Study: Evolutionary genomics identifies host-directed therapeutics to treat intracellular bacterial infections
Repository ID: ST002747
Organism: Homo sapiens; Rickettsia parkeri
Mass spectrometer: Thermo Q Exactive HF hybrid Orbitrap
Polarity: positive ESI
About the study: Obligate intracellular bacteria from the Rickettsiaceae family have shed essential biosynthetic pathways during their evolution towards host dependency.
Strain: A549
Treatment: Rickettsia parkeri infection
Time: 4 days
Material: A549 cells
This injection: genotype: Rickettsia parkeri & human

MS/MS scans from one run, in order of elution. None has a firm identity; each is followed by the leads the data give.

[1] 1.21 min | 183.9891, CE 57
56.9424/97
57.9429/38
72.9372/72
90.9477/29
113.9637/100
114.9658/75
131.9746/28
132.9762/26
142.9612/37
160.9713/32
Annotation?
Reads as inorganic or metal-containing ion. Estimated probability 0.80.

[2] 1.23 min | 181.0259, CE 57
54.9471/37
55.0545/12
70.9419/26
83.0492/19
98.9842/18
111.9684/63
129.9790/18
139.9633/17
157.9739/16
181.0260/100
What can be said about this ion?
Reads as inorganic or metal-containing ion. Estimated probability 0.80. The spectrum may be mixed.

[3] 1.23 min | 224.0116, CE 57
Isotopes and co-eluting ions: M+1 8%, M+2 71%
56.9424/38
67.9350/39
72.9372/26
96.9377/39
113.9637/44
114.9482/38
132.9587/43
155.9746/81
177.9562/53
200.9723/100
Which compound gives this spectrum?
Reads as inorganic or metal-containing ion. Estimated probability 0.80.

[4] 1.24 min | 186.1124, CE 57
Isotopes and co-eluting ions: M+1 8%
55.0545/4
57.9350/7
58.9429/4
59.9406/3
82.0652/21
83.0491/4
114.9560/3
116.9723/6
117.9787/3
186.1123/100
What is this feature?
Likely formula C9H15NO3 ([M+H]+, ion C9H16NO3+).

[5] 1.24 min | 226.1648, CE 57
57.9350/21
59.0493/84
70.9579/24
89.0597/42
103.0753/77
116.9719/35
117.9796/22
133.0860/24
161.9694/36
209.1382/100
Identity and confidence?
Likely COCCOCCOCCOCCO (C9H20O5, [M+NH4]+). Class: Organooxygen compounds. Estimated probability 0.79. The spectrum may be mixed.
Candidates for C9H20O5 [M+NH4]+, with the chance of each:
COCCOCCOCCOCCO (0.79)
none of these (0.21)
Peak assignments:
209.1382: C9H21O5+
133.0860: C6H13O3+
103.0753: C5H11O2+
89.0597: C4H9O2+
59.0493: C3H7O+

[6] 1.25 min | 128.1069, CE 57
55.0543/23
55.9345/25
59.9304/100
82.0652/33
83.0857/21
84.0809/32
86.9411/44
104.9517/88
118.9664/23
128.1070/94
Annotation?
Ion formula C7H14NO+; adduct and structure open. Some main peaks are unassigned, so the spectrum may be mixed. The spectrum may be mixed.

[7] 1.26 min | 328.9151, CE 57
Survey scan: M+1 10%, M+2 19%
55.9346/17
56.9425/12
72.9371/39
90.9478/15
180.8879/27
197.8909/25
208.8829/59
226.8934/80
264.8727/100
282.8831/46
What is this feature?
Reads as inorganic or metal-containing ion. Estimated probability 0.80.

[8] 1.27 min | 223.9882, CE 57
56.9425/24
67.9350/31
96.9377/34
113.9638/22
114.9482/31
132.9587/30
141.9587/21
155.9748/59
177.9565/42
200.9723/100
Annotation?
Reads as inorganic or metal-containing ion. Estimated probability 0.80. The spectrum may be mixed.

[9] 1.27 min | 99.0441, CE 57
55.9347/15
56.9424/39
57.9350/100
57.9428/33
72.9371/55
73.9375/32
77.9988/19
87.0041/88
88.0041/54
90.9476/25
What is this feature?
Reads as inorganic or metal-containing ion. A better scan would help confirm this. Estimated probability 0.78. The spectrum may be mixed.

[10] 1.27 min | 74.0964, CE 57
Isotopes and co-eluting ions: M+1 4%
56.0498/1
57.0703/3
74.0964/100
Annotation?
Ion formula C4H12N+; adduct and structure open. Estimated probability 1.00.
Peak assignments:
74.0964: C4H12N+ (precursor)
57.0703: C4H9+

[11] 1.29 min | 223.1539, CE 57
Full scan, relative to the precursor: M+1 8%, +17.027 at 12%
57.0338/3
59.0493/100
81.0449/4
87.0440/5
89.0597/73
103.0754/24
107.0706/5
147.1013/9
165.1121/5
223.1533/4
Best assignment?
Likely Tetraglyme, COCCOCCOCCOCCOC or a close isomer (C10H22O5, [M+H]+). Class: Organooxygen compounds. Estimated probability 0.73.
Candidates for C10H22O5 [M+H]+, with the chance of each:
Tetraglyme, COCCOCCOCCOCCOC (0.39)
CC(O)COC(C)COCCOCCO (in silico) (0.04)
none of these (0.57)
Peak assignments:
223.1533: C10H23O5+ (precursor)
165.1121: C7H17O4+
147.1013: C7H15O3+
107.0706: C4H11O3+
103.0754: C5H11O2+
89.0597: C4H9O2+
87.0440: C4H7O2+
59.0493: C3H7O+

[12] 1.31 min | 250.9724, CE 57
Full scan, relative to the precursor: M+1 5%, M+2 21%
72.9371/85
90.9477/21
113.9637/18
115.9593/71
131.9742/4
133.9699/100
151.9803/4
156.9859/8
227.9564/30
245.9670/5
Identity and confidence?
Reads as inorganic or metal-containing ion. Estimated probability 0.80.

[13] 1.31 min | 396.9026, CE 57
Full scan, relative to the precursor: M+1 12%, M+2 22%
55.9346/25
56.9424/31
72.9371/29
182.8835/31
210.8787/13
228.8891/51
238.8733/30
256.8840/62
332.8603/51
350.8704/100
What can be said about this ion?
Reads as inorganic or metal-containing ion. Estimated probability 0.80.

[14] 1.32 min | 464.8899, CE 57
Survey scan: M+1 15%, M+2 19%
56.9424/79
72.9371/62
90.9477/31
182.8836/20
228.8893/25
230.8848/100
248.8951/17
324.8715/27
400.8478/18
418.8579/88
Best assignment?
Reads as inorganic or metal-containing ion. Estimated probability 0.80.

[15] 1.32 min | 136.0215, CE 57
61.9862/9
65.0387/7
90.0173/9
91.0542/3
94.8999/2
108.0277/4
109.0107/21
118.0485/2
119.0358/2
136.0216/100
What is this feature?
Ion formula probably C7H6NS+. The spectrum may be mixed.

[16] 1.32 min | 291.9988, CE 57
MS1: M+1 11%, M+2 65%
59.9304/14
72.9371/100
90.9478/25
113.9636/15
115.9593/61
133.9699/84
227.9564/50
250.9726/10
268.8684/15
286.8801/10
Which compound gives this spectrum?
Reads as inorganic or metal-containing ion. Estimated probability 0.80.

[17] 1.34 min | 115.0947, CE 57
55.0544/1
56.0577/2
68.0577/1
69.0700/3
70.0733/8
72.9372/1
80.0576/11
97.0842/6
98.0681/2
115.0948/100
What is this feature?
Ion formula C6H12NO+; adduct and structure open. The selected precursor is its M+1 isotope peak.

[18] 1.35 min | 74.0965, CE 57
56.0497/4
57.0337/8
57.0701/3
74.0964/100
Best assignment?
Ion formula probably C4H12N+.

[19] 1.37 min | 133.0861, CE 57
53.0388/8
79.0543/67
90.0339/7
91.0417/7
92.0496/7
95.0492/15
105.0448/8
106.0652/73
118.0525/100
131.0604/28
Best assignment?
Ion formula C6H13O3+; adduct and structure open. May be an in-source fragment. The spectrum may be mixed.

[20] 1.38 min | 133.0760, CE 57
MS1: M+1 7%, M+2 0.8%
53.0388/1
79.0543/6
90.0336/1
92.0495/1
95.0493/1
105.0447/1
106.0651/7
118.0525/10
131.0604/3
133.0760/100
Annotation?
Likely 5-Methylbenzimidazole, Cc1ccc2nc[nH]c2c1 (C8H8N2, [M+H]+). Estimated probability 0.71.
Candidates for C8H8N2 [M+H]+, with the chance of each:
5-Methylbenzimidazole, Cc1ccc2nc[nH]c2c1 (0.71)
4-methyl-1H-benzimidazole, Cc1cccc2[nH]cnc12 (0.08)
none of these (0.21)
Peak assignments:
133.0760: C8H9N2+ (precursor)
118.0525: C7H6N2+•
106.0651: C7H8N+
105.0447: C6H5N2+
92.0495: C6H6N+
90.0336: C6H4N+
79.0543: C6H7+
53.0388: C4H5+

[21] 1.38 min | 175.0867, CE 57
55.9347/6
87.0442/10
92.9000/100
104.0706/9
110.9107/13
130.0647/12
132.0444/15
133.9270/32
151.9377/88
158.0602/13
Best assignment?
Ion formula C10H11N2O+; adduct and structure open. A better scan would help confirm this. Some main peaks are unassigned, so the spectrum may be mixed. The spectrum may be mixed.

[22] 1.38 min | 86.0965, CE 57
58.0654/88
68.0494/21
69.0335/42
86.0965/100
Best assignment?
Likely formula C5H11N ([M+H]+, ion C5H12N+). Estimated probability 0.87. The spectrum may be mixed.
Peak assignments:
86.0965: C5H12N+ (precursor)
58.0654: C3H8N+

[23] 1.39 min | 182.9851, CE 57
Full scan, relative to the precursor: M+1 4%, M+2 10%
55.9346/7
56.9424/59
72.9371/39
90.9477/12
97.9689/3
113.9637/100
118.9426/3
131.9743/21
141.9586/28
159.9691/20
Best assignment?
Reads as inorganic or metal-containing ion. Estimated probability 0.80.

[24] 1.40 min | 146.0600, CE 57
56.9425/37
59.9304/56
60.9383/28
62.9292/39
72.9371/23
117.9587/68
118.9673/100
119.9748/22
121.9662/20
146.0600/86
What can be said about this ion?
Ion formula probably C9H8NO+. This spectrum alone may not be enough to confirm it. Some main peaks are unassigned, so the spectrum may be mixed. The spectrum may be mixed.

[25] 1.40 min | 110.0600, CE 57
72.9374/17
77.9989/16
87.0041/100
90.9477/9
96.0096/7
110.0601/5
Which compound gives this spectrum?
Ion formula probably C6H8NO+. Some main peaks are unassigned, so the spectrum may be mixed. The spectrum may be mixed.

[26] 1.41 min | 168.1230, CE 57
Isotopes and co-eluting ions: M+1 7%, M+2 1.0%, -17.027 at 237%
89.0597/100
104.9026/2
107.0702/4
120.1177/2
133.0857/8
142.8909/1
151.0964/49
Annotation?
Likely Triethylene glycol, OCCOCCOCCO (C6H14O4, [M+NH4]+). Class: Organooxygen compounds. Estimated probability 0.81.
Candidates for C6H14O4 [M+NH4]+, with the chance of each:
Triethylene glycol, OCCOCCOCCO (0.81)
none of these (0.19)
Peak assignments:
151.0964: C6H15O4+
133.0857: C6H13O3+
89.0597: C4H9O2+

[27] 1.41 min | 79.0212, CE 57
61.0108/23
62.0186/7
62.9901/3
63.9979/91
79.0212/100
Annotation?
C2H6OS, seen as [M+H]+; assigned to Dimethyl sulfoxide, C[S+](C)[O-]. Estimated probability 0.90.
Candidates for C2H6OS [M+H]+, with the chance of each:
Dimethyl sulfoxide, C[S+](C)[O-] (0.90)
none of these (0.10)
Peak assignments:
79.0212: C2H7OS+ (precursor)
61.0108: C2H5S+

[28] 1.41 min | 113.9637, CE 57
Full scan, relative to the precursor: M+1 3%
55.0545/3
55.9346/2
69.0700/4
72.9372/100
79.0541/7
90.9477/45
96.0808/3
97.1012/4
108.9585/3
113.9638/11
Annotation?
Probably not a sample metabolite as such: iron adduct ion, FeC2H4NO+. Estimated probability 0.97.

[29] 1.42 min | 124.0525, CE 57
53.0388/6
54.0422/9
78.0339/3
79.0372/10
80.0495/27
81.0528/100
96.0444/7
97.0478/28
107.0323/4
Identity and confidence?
Low-mass fragments fit 96.0444 C5H6NO+, 80.0495 C5H6N+, 53.0388 C4H5+. Formula: undetermined. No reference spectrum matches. The spectrum may be mixed.

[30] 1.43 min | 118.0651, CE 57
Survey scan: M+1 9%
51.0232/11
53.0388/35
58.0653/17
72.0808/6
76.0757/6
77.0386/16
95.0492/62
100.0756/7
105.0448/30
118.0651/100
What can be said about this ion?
Ion formula C8H8N+; adduct and structure open.

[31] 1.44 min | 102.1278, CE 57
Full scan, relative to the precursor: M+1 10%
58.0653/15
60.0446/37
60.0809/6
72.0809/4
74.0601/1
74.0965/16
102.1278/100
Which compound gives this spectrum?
Likely formula C6H15N ([M+H]+, ion C6H16N+). Class: Organonitrogen compounds. Estimated probability 0.72.
Candidates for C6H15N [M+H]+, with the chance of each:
Dipropylamine, CCCNCCC (0.39)
Triethylamine, CCN(CC)CC (0.06)
none of these (0.55)
Peak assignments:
102.1278: C6H16N+ (precursor)
74.0965: C4H12N+
72.0809: C4H10N+
60.0809: C3H10N+
58.0653: C3H8N+

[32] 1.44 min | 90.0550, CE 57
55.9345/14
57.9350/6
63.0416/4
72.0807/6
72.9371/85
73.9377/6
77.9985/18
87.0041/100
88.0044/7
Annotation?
Ion formula C3H8NO2+; adduct and structure open. Some main peaks are unassigned, so the spectrum may be mixed.

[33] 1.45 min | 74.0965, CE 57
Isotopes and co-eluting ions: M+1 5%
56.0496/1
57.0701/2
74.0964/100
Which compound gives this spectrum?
Ion formula C4H12N+; adduct and structure open. Class: Organonitrogen compounds. May be an in-source fragment. Estimated probability 1.00.
Peak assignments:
74.0964: C4H12N+ (precursor)
57.0701: C4H9+

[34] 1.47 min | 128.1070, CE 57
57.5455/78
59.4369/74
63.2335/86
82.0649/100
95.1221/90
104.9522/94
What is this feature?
Ion formula C7H14NO+; adduct and structure open. Some main peaks are unassigned, so the spectrum may be mixed.
